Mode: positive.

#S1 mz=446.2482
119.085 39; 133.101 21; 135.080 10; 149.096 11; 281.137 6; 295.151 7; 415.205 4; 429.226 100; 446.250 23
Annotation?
Tentative formulas, best first: C20H36N3O8+ (score 0.12, explains 90%). Losses from the precursor: NH3 to 429.226. It comes off at 0.8 min.

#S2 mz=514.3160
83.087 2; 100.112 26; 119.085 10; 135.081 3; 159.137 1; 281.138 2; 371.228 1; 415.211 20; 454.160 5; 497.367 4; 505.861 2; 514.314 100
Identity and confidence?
Tentative formulas, best first: C30H44NO6+ (score 0.51, explains 61%). Under C30H44NO6+: assigned ions: 415.211 C24H31O6+, 281.138 C15H21O5+, 159.137 C9H19O2+, 135.081 C9H11O+, 119.085 C9H11+, 100.112 C6H14N+, 83.087 C6H11+. It comes off at 0.8 min.

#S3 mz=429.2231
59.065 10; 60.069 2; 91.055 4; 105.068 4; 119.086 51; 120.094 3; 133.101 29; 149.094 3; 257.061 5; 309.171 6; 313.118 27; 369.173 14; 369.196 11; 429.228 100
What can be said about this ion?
Best ion formula, uncertain: C25H33O6+. Confidence 0.72. It comes off at 0.8 min.
Candidates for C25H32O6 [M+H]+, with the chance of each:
12% Cc1ccc(C2OC3COC(c4ccc(C(C)C)cc4)OC3C(C(O)CO)O2)cc1C
6% Cc1ccc(C2OCC3OC(c4ccc(C(C)C)cc4)OC(C(O)CO)C3O2)cc1C
82% not listed
Peak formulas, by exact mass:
m/z 91.055 C7H7+
m/z 119.086 C9H11+
m/z 133.101 C10H13+
m/z 309.171 C17H25O5+
m/z 369.173 C22H25O5+ (C3H8O lost)
m/z 429.228 C25H33O6+ (precursor)

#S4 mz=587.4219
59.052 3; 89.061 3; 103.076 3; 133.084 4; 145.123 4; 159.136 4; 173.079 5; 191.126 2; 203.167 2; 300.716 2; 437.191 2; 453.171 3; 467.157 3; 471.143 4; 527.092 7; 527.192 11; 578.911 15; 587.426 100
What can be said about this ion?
Low-mass fragments fit 103.076 C5H11O2+, 89.061 C4H9O2+. Commonly read as 89.061 (polyethylene glycol unit), though other structures fit. It comes off at 0.9 min.

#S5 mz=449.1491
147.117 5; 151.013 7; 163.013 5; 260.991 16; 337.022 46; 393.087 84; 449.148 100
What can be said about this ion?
Best ion formula, uncertain: C19H31O8P2+. This scan alone may not settle the call. Confidence 0.69. It comes off at 0.9 min.
Candidates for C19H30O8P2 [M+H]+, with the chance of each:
32% CC(C)(C)c1ccc(OP2(=O)OCC3(COP(=O)(O)OC3)CO2)c(C(C)(C)C)c1
68% not listed
Peak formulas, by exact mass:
m/z 147.117 C11H15+
m/z 260.991 C5H11O8P2+
m/z 337.022 C11H15O8P2+
m/z 393.087 C15H23O8P2+ (C4H8 lost)
m/z 449.148 C19H31O8P2+ (precursor)

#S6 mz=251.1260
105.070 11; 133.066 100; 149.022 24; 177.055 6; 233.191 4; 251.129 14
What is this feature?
C14H19O4+; most likely C14H18O4 as [M+H]+. No structure assigned. Confidence 0.80. It comes off at 0.9 min.
Peak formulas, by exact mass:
m/z 105.070 C8H9+
m/z 133.066 C9H9O+
m/z 177.055 C10H9O3+ (C4H10O lost)
m/z 251.129 C14H19O4+ (precursor)

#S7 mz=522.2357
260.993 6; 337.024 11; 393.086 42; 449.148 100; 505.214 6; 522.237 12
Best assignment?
Tentative formulas, best first: C23H40NO10S+ (score 0.37, explains 100%). It comes off at 0.9 min.

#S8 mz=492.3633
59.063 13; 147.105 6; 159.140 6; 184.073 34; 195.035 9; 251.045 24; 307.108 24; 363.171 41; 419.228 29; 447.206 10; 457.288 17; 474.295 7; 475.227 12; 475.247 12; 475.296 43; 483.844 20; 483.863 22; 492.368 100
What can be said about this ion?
Unassigned. It comes off at 1.0 min.

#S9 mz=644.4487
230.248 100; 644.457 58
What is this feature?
Tentative formulas, best first: C38H62NO7+ (score 0.19, explains 88%); C36H63NNaO7+ (score 0.09, explains 94%). It comes off at 1.0 min.

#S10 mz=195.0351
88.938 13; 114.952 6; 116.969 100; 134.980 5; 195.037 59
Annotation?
Reads as inorganic or metal-containing ion. Confidence 0.80. It comes off at 1.0 min.

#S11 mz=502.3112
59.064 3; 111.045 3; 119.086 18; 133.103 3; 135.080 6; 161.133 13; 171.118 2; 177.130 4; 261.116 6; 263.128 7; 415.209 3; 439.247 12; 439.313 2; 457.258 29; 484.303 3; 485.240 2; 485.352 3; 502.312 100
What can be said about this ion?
Losses from the precursor: H2O to 484.303. Low-mass fragments fit 171.118 C13H15+, 161.133 C12H17+, 119.086 C9H11+, 111.045 C6H7O2+. It comes off at 1.1 min.

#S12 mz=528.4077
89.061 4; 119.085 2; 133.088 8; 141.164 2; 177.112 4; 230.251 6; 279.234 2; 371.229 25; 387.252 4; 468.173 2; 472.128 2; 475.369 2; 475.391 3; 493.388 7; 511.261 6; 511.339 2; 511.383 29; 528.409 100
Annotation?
Best ion formula, uncertain: C26H58NO9+. This scan alone may not settle the call. Confidence 0.88. It comes off at 1.1 min.
Peak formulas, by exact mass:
m/z 89.061 C4H9O2+
m/z 119.085 C9H11+
m/z 141.164 C10H21+
m/z 177.112 C8H17O4+
m/z 279.234 C18H31O2+
m/z 371.229 C16H35O9+
m/z 511.383 C26H55O9+ (NH3 lost)
m/z 528.409 C26H58NO9+ (precursor)

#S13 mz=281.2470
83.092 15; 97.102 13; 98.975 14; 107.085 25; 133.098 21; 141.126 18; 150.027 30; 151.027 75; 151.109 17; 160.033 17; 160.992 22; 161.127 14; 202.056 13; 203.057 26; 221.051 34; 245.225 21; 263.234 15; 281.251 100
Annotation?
Low-mass fragments fit 107.085 C8H11+, 97.102 C7H13+. It comes off at 1.1 min.

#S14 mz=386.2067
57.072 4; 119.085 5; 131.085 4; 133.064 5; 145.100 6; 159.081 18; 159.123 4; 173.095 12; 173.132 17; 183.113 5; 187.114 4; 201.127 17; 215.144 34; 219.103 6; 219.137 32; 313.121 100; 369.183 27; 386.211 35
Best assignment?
Tentative formulas, best first: C21H28N3O4+ (score 0.86, explains 85%). Under C21H28N3O4+: main product ions: 369.183 C21H25N2O4+, 313.121 C17H17N2O4+, 219.137 C14H19O2+, 219.103 C13H15O3+, 215.144 C15H19O+, 187.114 C13H15O+, 183.113 C9H15N2O2+, 173.132 C13H17+, 173.095 C12H13O+, 159.081 C11H11O+, 145.100 C11H13+, 133.064 C9H9O+, 131.085 C10H11+, 119.085 C9H11+. Losses from the precursor: NH3 to 369.183. It comes off at 1.1 min.

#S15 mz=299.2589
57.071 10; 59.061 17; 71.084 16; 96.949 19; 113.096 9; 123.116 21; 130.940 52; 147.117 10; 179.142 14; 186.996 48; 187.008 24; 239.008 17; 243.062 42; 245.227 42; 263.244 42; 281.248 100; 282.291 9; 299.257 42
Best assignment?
C18H35O3+; most likely C18H34O3 as [M+H]+. No structure assigned. It comes off at 1.1 min.

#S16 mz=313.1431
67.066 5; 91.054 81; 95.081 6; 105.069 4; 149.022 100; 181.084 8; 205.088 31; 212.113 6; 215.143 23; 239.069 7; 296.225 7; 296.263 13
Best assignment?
The ion is C19H21O4+. This scan alone may not settle the call. Confidence 0.98. It comes off at 1.1 min.
Peak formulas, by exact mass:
m/z 91.054 C7H7+
m/z 205.088 C12H13O3+
m/z 215.143 C15H19O+ (C4H2O3 lost)
m/z 239.069 C15H11O3+ (C4H10O lost)

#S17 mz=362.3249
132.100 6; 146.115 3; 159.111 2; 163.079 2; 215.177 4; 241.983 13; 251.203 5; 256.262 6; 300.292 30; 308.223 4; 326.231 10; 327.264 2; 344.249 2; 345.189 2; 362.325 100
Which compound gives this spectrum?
Best ion formula, uncertain: C20H44NO4+. It comes off at 1.1 min.

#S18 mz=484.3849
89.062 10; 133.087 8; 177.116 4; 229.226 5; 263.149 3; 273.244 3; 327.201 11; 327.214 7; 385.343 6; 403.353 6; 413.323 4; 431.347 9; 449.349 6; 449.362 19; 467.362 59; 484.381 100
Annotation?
Tentatively CCCCCCCCCCOCCOCCOCCOCCOCCOCCOCCO or a related isomer (C24H50O8, [M+NH4]+). Confidence 0.58. It comes off at 1.2 min.
Candidates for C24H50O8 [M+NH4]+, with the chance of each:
58% CCCCCCCCCCOCCOCCOCCOCCOCCOCCOCCO
42% not listed
Peak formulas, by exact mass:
m/z 133.087 C6H13O3+
m/z 263.149 C12H23O6+
m/z 327.201 C14H31O8+
m/z 449.349 C24H49O7+ (H2O + NH3 lost)
m/z 467.362 C24H51O8+ (NH3 lost)
m/z 484.381 C24H54NO8+ (precursor)

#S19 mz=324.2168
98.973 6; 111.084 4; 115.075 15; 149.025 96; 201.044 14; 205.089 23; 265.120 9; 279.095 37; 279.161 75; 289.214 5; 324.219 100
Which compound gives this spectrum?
Best ion formula, uncertain: C18H30NO4+. This scan alone may not settle the call. It comes off at 1.2 min.

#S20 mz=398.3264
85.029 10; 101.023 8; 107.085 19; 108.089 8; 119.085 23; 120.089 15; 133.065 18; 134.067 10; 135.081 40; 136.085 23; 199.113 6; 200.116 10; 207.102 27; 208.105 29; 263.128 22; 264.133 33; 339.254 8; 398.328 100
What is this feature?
Best ion formula, uncertain: C23H44NO4+. Confidence 0.57. It comes off at 1.2 min.
Peak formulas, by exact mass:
m/z 85.029 C4H5O2+
m/z 101.023 C4H5O3+
m/z 107.085 C8H11+
m/z 119.085 C9H11+
m/z 133.065 C9H9O+
m/z 135.081 C9H11O+
m/z 199.113 C14H15O+
m/z 207.102 C12H15O3+
m/z 339.254 C20H35O4+ (C3H9N lost)
m/z 398.328 C23H44NO4+ (precursor)

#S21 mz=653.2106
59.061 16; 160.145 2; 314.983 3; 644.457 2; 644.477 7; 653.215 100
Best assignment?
Low-mass fragments fit 160.145 C7H18N3O+, 59.061 C2H7N2+. It comes off at 1.2 min.

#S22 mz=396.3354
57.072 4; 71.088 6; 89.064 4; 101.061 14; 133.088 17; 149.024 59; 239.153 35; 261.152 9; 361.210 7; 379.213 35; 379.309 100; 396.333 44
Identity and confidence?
Losses from the precursor: NH3 to 379.309. Low-mass fragments fit 101.061 C5H9O2+. It comes off at 1.2 min.

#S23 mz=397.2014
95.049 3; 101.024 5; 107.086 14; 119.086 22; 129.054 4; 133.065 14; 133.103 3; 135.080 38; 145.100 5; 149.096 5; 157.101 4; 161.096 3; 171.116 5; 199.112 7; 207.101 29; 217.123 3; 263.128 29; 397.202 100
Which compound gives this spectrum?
Best ion formula, uncertain: C24H29O5+. Confidence 0.58. It comes off at 1.2 min.
Candidates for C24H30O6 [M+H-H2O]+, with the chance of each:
10% Dimethyldibenzylidene sorbitol, Cc1ccc(C2OC3COC(c4ccc(C)c(C)c4)OC3C(C(O)CO)O2)cc1C
3% Cc1cc(C)cc(C2OC3COC(c4cc(C)cc(C)c4)OC3C(C(O)CO)O2)c1
87% not listed
Peak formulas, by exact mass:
m/z 95.049 C6H7O+
m/z 101.024 C4H5O3+
m/z 107.086 C8H11+
m/z 119.086 C9H11+
m/z 129.054 C6H9O3+
m/z 133.065 C9H9O+
m/z 133.103 C10H13+
m/z 135.080 C9H11O+
m/z 145.100 C11H13+
m/z 149.096 C10H13O+
m/z 157.101 C12H13+
m/z 161.096 C11H13O+
m/z 199.112 C14H15O+
m/z 207.101 C12H15O3+
m/z 217.123 C14H17O2+
m/z 263.128 C15H19O4+
m/z 397.202 C24H29O5+ (precursor)

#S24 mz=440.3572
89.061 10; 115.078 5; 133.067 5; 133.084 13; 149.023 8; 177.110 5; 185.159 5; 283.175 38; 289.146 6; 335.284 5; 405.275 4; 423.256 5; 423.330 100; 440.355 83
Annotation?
C22H50NO7+; most likely C22H46O7 as [M+NH4]+. No structure assigned. This scan alone may not settle the call. Confidence 0.89. It comes off at 1.2 min.
Candidates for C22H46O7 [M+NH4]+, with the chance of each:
34% CCCCCCCCCCOCCOCCOCCOCCOCCOCCO
4% CCCCCCCCC(C)OCCOCCOCCOCCOCCOCCO (in silico)
4% CCCCCC(CCC)COCCOCCOCCOCCOCCOCCO
58% not listed
Peak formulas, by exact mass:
m/z 89.061 C4H9O2+
m/z 283.175 C12H27O7+
m/z 423.330 C22H47O7+ (NH3 lost)
m/z 440.355 C22H50NO7+ (precursor)

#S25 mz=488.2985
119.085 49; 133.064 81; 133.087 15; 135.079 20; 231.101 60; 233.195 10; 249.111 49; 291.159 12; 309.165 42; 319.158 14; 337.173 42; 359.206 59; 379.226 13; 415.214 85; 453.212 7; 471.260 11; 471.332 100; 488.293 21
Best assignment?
Best ion formula, uncertain: C28H42NO6+. This scan alone may not settle the call. It comes off at 1.2 min.

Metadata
Organism or sample type: Homo sapiens
Study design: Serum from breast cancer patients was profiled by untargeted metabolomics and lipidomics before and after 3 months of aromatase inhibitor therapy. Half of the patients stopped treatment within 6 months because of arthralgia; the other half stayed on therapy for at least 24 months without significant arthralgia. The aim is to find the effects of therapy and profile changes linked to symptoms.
Method: positive mode
Treatment: before aromatase inhibitor therapy
Clinical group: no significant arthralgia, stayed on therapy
Material: serum
Time: baseline
Data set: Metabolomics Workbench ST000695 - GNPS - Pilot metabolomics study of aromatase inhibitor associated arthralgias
